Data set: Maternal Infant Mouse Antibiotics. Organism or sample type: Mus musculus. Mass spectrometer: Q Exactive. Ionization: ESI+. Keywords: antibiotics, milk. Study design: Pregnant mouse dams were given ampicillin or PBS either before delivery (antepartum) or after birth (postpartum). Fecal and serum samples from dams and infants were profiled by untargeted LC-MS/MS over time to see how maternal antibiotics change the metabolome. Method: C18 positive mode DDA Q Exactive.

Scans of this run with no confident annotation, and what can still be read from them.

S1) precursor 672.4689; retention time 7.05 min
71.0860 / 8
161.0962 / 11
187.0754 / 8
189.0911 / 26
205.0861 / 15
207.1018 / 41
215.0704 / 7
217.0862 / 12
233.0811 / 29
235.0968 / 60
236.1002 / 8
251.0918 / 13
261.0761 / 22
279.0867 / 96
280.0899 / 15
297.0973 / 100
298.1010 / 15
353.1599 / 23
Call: By mass alone: 71.0860 C5H11+. No formula scored well. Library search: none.

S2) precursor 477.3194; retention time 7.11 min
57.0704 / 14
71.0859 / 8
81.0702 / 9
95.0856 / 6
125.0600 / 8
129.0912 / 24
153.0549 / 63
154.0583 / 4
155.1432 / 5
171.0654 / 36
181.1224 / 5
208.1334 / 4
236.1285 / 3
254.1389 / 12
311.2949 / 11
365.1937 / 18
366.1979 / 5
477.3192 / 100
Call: Likely formula C26H46O6 ([M+Na]+, ion C26H46NaO6+). A better scan would help confirm this. (p = 0.83).
Assigned peaks: 477.3192: precursor; 365.1937: C18H30NaO6+; 311.2949: C20H39O2+; 181.1224: C11H17O2+; 171.0654: C8H11O4+; 155.1432: C10H19O+; 153.0549: C8H9O3+; 129.0912: C7H13O2+; 125.0600: C7H9O2+; 95.0856: C7H11+; 81.0702: C6H9+; 71.0859: C5H11+; 57.0704: C4H9+

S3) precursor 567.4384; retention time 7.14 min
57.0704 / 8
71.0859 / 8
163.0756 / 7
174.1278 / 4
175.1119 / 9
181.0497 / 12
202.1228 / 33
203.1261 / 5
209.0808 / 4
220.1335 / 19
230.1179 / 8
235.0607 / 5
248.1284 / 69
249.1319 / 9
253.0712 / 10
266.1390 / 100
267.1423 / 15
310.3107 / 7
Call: Ion formula probably C32H59N2O6+. (p = 0.66).
Assigned peaks: 310.3107: C20H40NO+; 266.1390: C14H20NO4+; 253.0712: C12H13O6+; 248.1284: C14H18NO3+; 235.0607: C12H11O5+; 230.1179: C14H16NO2+; 220.1335: C13H18NO2+; 209.0808: C11H13O4+; 202.1228: C13H16NO+; 181.0497: C9H9O4+; 175.1119: C12H15O+; 174.1278: C12H16N+; 163.0756: C10H11O2+; 71.0859: C5H11+; 57.0704: C4H9+

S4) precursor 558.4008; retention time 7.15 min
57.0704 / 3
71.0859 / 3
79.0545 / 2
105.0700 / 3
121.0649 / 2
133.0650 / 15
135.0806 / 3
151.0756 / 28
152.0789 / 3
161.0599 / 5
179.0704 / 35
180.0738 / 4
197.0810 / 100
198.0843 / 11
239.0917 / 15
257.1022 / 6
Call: Likely formula C30H52O8 ([M+NH4]+, ion C30H56NO8+). (p = 0.85).
Assigned peaks: 257.1022: C12H17O6+; 239.0917: C12H15O5+; 197.0810: C10H13O4+; 179.0704: C10H11O3+; 161.0599: C10H9O2+; 151.0756: C9H11O2+; 133.0650: C9H9O+

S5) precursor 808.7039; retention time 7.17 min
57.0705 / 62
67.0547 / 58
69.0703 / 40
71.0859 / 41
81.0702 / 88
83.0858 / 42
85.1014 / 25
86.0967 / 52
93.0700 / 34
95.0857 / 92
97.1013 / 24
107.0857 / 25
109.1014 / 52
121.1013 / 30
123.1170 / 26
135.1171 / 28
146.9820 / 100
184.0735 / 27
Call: Ion formula probably C49H94NO7+. This ion alone may not settle the call. (p = 0.70).
Assigned peaks: 184.0735: C9H12O4+•; 135.1171: C10H15+; 123.1170: C9H15+; 121.1013: C9H13+; 109.1014: C8H13+; 107.0857: C8H11+; 97.1013: C7H13+; 95.0857: C7H11+; 93.0700: C7H9+; 86.0967: C5H12N+; 85.1014: C6H13+; 83.0858: C6H11+; 81.0702: C6H9+; 71.0859: C5H11+; 69.0703: C5H9+; 67.0547: C5H7+; 57.0705: C4H9+

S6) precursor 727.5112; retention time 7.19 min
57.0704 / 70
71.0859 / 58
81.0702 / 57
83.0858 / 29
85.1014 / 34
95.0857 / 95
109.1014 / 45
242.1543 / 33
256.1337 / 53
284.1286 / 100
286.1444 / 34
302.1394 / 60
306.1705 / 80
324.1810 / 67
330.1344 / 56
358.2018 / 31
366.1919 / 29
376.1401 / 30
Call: Ion formula probably C39H71N2O10+. This ion alone may not settle the call. (p = 0.61).
Assigned peaks: 376.1401: C19H22NO7+; 366.1919: C19H28NO6+; 358.2018: C21H28NO4+; 330.1344: C18H20NO5+; 324.1810: C17H26NO5+; 306.1705: C17H24NO4+; 302.1394: C17H20NO4+; 286.1444: C17H20NO3+; 284.1286: C17H18NO3+; 256.1337: C16H18NO2+; 242.1543: C16H20NO+; 109.1014: C8H13+; 95.0857: C7H11+; 85.1014: C6H13+; 83.0858: C6H11+; 81.0702: C6H9+; 71.0859: C5H11+; 57.0704: C4H9+

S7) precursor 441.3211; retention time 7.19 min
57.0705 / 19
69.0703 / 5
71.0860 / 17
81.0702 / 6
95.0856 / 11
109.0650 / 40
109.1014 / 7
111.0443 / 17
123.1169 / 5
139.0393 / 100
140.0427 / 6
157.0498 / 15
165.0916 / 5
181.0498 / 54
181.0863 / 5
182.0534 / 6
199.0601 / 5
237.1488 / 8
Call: By mass alone: 157.0498 C7H9O4+, 139.0393 C7H7O3+, 111.0443 C6H7O2+, 109.1014 C8H13+, 109.0650 C7H9O+, 95.0856 C7H11+, 81.0702 C6H9+, 71.0860 C5H11+. No formula scored well. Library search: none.

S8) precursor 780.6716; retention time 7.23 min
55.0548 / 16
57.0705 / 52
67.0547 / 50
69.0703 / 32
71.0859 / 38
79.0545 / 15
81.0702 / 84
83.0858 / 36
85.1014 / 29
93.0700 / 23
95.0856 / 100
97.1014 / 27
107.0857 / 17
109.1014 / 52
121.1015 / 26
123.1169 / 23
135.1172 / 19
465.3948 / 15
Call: Likely formula C47H86O7 ([M+NH4]+, ion C47H90NO7+). (p = 0.76).
Assigned peaks: 465.3948: C29H53O4+; 135.1172: C10H15+; 123.1169: C9H15+; 121.1015: C9H13+; 109.1014: C8H13+; 107.0857: C8H11+; 97.1014: C7H13+; 95.0856: C7H11+; 93.0700: C7H9+; 85.1014: C6H13+; 83.0858: C6H11+; 81.0702: C6H9+; 79.0545: C6H7+; 71.0859: C5H11+; 69.0703: C5H9+; 67.0547: C5H7+; 57.0705: C4H9+; 55.0548: C4H7+

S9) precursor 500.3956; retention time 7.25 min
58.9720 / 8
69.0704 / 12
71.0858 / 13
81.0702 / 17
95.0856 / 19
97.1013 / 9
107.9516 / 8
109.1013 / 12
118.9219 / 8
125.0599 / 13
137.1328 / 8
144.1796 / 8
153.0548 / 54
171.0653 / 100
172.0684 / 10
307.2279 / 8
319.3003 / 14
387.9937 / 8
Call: Likely formula C28H50O6 ([M+NH4]+, ion C28H54NO6+). A better scan would help confirm this. (p = 0.86).
Assigned peaks: 319.3003: C22H39O+; 171.0653: C8H11O4+; 153.0548: C8H9O3+; 137.1328: C10H17+; 125.0599: C7H9O2+; 109.1013: C8H13+; 97.1013: C7H13+; 95.0856: C7H11+; 81.0702: C6H9+; 71.0858: C5H11+; 69.0704: C5H9+

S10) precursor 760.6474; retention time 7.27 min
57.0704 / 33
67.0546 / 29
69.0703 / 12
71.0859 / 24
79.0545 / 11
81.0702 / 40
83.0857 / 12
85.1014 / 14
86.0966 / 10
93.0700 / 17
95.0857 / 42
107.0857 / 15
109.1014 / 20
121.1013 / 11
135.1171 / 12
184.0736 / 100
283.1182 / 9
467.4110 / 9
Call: By mass alone: 135.1171 C10H15+, 121.1013 C9H13+, 109.1014 C8H13+, 107.0857 C8H11+, 95.0857 C7H11+, 93.0700 C7H9+, 86.0966 C5H12N+, 85.1014 C6H13+, 83.0857 C6H11+, 81.0702 C6H9+, 79.0545 C6H7+, 71.0859 C5H11+, 69.0703 C5H9+, 67.0546 C5H7+, 57.0704 C4H9+. No formula scored well. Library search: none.

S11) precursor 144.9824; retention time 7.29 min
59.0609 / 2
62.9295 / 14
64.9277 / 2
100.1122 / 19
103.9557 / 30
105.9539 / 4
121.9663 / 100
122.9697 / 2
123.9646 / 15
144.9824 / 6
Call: Likely inorganic or metal-containing ion. (p = 0.80)

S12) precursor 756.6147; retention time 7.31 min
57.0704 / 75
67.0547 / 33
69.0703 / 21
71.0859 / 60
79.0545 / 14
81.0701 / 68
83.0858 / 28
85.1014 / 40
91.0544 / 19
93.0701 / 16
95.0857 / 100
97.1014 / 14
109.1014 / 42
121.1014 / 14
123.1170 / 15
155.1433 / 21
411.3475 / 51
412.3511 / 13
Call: Ion formula probably C45H83NNaO6+. This ion alone may not settle the call. (p = 0.75).
Assigned peaks: 411.3475: C25H47O4+; 155.1433: C10H19O+; 123.1170: C9H15+; 121.1014: C9H13+; 109.1014: C8H13+; 97.1014: C7H13+; 95.0857: C7H11+; 93.0701: C7H9+; 91.0544: C7H7+; 85.1014: C6H13+; 83.0858: C6H11+; 81.0701: C6H9+; 79.0545: C6H7+; 71.0859: C5H11+; 69.0703: C5H9+; 67.0547: C5H7+; 57.0704: C4H9+

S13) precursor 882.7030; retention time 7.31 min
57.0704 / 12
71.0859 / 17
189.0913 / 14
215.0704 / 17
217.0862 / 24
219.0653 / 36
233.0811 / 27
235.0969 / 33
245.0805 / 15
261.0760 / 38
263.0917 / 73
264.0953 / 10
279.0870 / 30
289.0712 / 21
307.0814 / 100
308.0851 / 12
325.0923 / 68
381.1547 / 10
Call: By mass alone: 71.0859 C5H11+, 57.0704 C4H9+. No formula scored well. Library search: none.

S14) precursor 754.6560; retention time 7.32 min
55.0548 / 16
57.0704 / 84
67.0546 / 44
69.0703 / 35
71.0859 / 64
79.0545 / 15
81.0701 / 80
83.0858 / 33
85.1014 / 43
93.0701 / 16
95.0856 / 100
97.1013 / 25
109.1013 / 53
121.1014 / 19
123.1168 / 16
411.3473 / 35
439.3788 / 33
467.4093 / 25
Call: Ion formula probably C45H88NO7+. (p = 0.68).
Assigned peaks: 467.4093: C29H55O4+; 439.3788: C27H51O4+; 411.3473: C25H47O4+; 123.1168: C9H15+; 121.1014: C9H13+; 109.1013: C8H13+; 97.1013: C7H13+; 95.0856: C7H11+; 93.0701: C7H9+; 85.1014: C6H13+; 83.0858: C6H11+; 81.0701: C6H9+; 79.0545: C6H7+; 71.0859: C5H11+; 69.0703: C5H9+; 67.0546: C5H7+; 57.0704: C4H9+; 55.0548: C4H7+

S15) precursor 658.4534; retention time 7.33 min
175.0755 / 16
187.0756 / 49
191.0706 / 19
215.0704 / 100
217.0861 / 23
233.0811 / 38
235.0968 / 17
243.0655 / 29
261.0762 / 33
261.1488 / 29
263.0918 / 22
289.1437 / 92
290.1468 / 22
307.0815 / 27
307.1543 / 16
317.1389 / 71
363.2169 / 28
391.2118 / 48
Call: No formula scored well. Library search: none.
